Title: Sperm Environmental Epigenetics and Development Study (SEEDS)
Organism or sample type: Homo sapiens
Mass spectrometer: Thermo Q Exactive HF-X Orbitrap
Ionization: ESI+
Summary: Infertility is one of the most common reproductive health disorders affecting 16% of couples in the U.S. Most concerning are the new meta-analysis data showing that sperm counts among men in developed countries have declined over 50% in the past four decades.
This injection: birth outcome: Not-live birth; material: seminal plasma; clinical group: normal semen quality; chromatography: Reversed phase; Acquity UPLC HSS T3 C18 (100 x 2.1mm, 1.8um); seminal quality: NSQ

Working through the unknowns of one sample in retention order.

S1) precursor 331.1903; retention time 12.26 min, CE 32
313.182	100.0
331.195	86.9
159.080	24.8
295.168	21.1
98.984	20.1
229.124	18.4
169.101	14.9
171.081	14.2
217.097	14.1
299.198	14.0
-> By mass alone: 169.101 C13H13+. No confident formula. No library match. The spectrum may be mixed.

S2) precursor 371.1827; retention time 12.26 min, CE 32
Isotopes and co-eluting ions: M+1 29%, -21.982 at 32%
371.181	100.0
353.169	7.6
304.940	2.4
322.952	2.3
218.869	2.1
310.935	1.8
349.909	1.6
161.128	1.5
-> Ion formula probably C20H28NaO5+. Another ion of the same compound would help confirm this.

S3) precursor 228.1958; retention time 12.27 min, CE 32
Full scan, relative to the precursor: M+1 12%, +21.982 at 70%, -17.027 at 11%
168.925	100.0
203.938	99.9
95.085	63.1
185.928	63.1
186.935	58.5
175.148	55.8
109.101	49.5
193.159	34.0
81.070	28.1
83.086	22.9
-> Mass differences fit H2O + NH3 to 193.159. The ion is C13H26NO2+.

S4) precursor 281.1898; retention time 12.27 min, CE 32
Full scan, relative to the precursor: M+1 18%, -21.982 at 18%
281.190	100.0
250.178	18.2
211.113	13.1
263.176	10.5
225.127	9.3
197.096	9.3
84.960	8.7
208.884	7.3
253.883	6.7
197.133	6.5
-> Mass differences fit C4H8 to 225.127. The ion is C20H25O+. A better scan would help confirm this.

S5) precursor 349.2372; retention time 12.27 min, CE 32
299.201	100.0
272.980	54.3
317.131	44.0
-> Ion formula probably C21H33O4+. The spectrum may be mixed.
Ranked candidates for C21H32O4 [M+H]+: C=CC1(C)C=C2C3OC(OC)C4(C(O)CCC(C)(C)C4C3O)C2CC1 (0.14) | none of these (0.86)

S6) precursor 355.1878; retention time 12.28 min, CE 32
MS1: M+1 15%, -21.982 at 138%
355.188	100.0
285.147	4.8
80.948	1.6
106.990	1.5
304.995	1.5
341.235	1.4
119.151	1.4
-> Ion formula probably C20H28NaO4+.

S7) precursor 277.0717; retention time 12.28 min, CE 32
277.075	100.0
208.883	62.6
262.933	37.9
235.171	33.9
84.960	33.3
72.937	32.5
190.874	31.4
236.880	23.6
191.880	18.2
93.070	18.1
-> Likely inorganic or metal-containing ion. A better scan would help confirm this. The spectrum may be mixed.

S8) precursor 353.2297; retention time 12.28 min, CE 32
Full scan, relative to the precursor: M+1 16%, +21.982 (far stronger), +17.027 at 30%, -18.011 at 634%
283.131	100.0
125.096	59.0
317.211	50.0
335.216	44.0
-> Ion formula probably C18H34NaO5+. A better scan would help confirm this.

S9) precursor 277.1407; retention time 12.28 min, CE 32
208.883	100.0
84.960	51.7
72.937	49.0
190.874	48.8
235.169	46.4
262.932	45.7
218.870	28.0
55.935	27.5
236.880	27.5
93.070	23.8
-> By mass alone: 93.070 C7H9+. No confident formula. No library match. The spectrum may be mixed.

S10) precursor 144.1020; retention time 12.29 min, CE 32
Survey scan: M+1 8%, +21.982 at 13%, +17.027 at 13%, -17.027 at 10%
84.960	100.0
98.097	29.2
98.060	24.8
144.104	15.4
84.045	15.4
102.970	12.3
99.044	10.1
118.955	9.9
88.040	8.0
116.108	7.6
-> Mass differences fit C2H7N to 99.044, CH2O2 to 98.097, C2H6O to 98.060. The ion is C7H14NO2+.

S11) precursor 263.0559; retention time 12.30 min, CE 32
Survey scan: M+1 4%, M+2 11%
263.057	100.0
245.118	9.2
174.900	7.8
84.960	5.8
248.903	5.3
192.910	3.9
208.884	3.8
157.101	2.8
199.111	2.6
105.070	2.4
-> Likely inorganic or metal-containing ion. A better scan would help confirm this.

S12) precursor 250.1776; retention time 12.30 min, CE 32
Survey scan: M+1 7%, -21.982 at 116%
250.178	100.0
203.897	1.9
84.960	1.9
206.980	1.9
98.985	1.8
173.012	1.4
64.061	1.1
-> The ion is C13H25NNaO2+. Another ion of the same compound would help confirm this.

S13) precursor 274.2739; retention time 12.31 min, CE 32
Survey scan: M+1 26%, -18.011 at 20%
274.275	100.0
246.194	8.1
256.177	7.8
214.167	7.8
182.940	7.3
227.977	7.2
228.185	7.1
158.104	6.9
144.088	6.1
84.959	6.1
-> Ion formula probably C16H36NO2+.

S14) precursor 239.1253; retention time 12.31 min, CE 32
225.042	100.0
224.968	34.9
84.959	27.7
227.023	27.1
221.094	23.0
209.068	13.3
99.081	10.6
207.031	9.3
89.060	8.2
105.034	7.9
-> Likely siloxane background ion. The spectrum may be mixed.

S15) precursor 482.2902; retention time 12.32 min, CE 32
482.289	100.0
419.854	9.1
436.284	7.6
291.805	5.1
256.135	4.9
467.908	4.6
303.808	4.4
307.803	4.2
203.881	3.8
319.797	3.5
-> Mass differences fit CH2O2 to 436.284. The ion is C29H40NO5+. A better scan would help confirm this.

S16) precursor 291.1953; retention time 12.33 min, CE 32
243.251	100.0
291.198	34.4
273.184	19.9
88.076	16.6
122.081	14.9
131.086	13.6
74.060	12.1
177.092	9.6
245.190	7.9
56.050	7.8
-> Ion C18H27O3+, likely [M+H]+ of C18H26O3; structure open. The spectrum may be mixed.

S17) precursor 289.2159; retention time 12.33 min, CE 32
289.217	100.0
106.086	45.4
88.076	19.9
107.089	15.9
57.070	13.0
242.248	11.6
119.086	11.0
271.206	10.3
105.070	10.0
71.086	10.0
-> By mass alone: 119.086 C9H11+, 105.070 C8H9+, 88.076 C4H10NO+, 71.086 C5H11+, 57.070 C4H9+. No confident formula. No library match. The spectrum may be mixed.

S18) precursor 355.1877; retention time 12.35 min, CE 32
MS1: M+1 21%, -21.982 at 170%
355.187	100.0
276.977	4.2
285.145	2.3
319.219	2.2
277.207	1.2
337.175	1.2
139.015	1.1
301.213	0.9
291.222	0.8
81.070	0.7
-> Ion formula probably C20H28NaO4+. A better scan would help confirm this.

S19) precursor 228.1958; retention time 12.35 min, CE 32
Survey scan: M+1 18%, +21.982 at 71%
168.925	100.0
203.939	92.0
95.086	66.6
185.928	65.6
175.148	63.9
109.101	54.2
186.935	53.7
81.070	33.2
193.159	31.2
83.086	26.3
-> Mass differences fit H2O + NH3 to 193.159. The ion is C13H26NO2+.

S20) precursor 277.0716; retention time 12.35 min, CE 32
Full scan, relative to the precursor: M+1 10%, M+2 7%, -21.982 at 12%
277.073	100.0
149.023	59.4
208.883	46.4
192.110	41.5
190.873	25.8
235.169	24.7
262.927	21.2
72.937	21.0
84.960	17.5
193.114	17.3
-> Likely inorganic or metal-containing ion. A better scan would help confirm this.

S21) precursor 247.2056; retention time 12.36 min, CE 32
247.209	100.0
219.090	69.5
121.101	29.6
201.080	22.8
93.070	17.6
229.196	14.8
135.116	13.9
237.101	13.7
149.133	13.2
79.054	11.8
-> By mass alone: 149.133 C11H17+, 135.116 C10H15+, 121.101 C9H13+, 93.070 C7H9+, 79.054 C6H7+. No confident formula. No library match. The spectrum may be mixed.

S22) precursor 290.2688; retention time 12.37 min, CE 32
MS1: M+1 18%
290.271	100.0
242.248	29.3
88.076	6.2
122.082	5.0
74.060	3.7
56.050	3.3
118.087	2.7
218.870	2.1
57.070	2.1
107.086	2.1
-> By mass alone: 122.082 C4H12NO3+, 118.087 C5H12NO2+, 88.076 C4H10NO+, 74.060 C3H8NO+, 56.050 C3H6N+. Tentative formulas, best first: C16H36NO3+, score 0.84. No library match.

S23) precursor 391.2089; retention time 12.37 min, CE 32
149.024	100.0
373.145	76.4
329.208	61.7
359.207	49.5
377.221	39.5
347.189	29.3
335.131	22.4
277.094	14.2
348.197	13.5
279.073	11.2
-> Ion formula probably C20H32NaO6+. A better scan would help confirm this. The spectrum may be mixed.

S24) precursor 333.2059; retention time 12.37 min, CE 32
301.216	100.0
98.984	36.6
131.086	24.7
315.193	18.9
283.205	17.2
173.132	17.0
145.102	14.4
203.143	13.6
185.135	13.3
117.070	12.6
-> The ion is C20H29O4+. The spectrum may be mixed.

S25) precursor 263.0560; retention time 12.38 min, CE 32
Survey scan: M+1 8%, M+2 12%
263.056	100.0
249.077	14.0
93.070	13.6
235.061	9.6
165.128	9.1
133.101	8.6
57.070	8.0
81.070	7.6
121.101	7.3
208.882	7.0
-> Likely inorganic or metal-containing ion. A better scan would help confirm this.

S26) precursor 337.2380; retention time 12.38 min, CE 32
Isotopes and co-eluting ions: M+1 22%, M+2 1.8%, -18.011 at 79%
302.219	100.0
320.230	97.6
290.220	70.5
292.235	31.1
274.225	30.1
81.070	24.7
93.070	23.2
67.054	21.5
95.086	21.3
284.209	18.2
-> By mass alone: 95.086 C7H11+, 93.070 C7H9+, 81.070 C6H9+, 67.054 C5H7+. No confident formula. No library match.

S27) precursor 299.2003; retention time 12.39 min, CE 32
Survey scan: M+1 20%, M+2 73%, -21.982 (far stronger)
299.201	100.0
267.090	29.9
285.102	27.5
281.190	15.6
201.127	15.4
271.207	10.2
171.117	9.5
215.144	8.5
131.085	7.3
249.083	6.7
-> Mass differences fit H2O to 281.190. The ion is C20H27O2+.
Ranked candidates for C20H30O4 [M+H-2H2O]+: Prostaglandin J2, CCCCCC(O)C=CC1C(=O)C=CC1CC=CCCCC(=O)O (0.12) | none of these (0.88)

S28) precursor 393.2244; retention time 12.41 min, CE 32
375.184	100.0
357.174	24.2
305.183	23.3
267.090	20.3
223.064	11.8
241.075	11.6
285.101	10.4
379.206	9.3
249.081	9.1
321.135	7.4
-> Ion formula probably C20H34NaO6+. A better scan would help confirm this. Some main peaks are unassigned, so the spectrum may be mixed. The spectrum may be mixed.

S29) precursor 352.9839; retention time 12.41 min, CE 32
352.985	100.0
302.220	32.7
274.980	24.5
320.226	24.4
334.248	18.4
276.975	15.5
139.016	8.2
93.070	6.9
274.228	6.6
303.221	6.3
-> Likely inorganic or metal-containing ion. A better scan would help confirm this. The spectrum may be mixed.

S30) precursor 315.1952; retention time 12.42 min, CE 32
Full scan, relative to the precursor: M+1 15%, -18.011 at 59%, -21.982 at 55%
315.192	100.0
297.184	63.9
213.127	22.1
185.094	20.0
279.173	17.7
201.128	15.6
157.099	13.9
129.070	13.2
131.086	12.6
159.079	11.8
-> Mass differences fit H2O to 297.184, 2 H2O to 279.173. By mass alone: 131.086 C10H11+, 129.070 C10H9+. No confident formula. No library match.

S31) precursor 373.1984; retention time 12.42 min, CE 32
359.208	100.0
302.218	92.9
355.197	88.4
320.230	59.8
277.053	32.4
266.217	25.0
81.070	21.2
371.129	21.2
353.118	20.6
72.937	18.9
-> By mass alone: 81.070 C6H9+. No confident formula. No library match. The spectrum may be mixed.

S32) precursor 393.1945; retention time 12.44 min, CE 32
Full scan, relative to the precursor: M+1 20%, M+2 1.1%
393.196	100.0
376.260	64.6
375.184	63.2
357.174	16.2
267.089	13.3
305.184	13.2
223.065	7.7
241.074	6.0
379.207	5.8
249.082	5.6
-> Mass differences fit H2O to 375.184, 2 H2O to 357.174. No confident formula. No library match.

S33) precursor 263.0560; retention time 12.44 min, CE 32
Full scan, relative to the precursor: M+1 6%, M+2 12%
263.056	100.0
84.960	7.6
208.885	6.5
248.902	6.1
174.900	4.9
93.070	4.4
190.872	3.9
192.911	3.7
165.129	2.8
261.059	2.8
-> Likely inorganic or metal-containing ion. A better scan would help confirm this.

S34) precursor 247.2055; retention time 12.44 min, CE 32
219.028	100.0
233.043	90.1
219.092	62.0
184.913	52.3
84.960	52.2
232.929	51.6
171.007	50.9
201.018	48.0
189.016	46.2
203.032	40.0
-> No confident formula. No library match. The spectrum may be mixed.
